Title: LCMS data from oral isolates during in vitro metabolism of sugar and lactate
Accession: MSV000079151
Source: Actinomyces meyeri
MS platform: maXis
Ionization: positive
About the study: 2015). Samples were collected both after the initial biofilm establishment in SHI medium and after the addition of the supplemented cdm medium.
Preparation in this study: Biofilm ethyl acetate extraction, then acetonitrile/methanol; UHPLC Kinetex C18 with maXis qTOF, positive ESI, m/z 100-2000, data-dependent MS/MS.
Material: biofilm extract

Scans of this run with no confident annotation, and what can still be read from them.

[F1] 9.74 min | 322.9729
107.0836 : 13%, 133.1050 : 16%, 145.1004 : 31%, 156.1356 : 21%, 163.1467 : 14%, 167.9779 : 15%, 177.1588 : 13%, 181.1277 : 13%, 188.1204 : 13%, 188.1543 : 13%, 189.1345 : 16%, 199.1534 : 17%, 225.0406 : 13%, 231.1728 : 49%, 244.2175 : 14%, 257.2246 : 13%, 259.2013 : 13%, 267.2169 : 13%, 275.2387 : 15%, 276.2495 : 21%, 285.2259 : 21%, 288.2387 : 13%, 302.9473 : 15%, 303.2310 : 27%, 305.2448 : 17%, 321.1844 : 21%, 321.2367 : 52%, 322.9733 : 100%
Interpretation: Tentative composition C14H8N2NaS3+. This ion alone may not settle the call. Much of the strong signal is not assigned to this ion.

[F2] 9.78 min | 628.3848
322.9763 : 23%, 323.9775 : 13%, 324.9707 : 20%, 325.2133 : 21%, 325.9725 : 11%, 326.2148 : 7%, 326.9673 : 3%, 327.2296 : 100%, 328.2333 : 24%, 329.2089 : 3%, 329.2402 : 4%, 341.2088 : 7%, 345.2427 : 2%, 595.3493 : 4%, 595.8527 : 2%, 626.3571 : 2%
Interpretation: Tentative formulas, best first: C29H59NO11P+ 0.09.

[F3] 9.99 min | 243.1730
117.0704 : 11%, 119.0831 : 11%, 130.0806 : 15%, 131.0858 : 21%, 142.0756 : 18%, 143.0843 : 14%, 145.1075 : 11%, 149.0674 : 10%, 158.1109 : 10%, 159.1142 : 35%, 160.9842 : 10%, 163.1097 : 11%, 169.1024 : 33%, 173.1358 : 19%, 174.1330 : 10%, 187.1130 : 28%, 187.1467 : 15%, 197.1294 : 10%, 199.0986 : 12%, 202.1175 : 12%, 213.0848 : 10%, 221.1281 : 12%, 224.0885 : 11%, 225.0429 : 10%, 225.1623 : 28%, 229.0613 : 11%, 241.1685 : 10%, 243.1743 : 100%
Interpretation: Tentative composition C17H23O+. A better scan would help confirm this.

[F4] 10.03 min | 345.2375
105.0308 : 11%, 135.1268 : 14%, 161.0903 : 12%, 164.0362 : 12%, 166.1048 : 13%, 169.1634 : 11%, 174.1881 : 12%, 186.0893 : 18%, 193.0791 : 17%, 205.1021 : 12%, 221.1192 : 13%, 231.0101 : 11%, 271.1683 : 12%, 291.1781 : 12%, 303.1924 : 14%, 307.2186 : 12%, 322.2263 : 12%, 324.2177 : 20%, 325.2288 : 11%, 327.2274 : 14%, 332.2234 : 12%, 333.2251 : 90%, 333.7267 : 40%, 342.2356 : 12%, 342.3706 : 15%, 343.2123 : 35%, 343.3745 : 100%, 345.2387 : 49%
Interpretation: Precursor loses H2O to 327.2274, HF to 325.2288. Low-mass fragments fit 161.0903 C6H13N2O3+.

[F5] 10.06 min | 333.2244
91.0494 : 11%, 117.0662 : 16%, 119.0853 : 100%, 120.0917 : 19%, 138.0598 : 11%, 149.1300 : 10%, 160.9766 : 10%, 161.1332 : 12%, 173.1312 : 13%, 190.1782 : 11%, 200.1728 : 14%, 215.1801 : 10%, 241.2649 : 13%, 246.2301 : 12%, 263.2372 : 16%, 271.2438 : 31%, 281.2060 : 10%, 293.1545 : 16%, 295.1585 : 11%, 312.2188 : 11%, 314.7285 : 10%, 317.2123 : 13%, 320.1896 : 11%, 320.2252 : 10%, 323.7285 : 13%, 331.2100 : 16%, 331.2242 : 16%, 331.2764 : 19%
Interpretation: Tentative formulas, best first: C21H33OS+ 0.10.

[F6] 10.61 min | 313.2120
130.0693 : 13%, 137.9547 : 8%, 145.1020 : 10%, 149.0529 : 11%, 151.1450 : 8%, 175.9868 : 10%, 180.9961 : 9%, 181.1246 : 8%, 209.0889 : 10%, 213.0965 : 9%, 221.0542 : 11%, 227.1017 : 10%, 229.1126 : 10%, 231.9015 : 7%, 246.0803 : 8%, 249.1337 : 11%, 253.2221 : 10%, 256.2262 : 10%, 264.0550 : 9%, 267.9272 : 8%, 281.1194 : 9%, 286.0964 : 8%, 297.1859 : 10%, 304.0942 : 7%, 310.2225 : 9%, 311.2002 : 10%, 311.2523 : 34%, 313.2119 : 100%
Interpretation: No confident match or formula.

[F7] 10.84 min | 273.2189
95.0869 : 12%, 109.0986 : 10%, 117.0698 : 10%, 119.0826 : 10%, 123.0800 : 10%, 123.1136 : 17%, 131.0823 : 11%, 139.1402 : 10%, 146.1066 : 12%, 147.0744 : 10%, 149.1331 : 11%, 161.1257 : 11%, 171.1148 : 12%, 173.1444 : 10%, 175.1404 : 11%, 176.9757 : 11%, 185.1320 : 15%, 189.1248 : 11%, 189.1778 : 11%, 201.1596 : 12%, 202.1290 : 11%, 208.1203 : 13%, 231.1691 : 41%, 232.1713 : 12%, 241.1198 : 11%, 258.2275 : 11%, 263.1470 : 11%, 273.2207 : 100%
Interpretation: Precursor loses C3H6 to 231.1691. Low-mass fragments fit 149.1331 C11H17+, 95.0869 C7H11+.

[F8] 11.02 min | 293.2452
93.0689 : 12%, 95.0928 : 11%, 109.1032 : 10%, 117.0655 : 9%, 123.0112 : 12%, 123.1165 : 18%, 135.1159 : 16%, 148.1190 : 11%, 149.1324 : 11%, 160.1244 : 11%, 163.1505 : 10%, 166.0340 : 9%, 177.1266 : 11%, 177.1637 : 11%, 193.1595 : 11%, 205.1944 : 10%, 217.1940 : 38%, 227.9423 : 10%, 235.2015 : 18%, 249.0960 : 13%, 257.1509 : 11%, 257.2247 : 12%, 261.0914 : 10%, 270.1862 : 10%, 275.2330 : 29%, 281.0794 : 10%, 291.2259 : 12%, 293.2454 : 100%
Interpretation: Precursor loses H2O to 275.2330, 2 H2O to 257.2247.
